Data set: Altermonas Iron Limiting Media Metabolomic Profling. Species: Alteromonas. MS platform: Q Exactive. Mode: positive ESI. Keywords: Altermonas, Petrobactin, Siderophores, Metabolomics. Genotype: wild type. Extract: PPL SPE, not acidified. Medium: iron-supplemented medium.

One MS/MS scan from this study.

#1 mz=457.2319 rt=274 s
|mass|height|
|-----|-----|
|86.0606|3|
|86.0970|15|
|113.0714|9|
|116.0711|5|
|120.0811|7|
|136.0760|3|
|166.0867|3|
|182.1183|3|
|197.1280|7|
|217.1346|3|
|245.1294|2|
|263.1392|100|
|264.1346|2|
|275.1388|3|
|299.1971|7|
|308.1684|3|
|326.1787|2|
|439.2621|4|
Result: Small ions: 120.0811 C8H10N+, 113.0714 C5H9N2O+, 86.0970 C5H12N+.
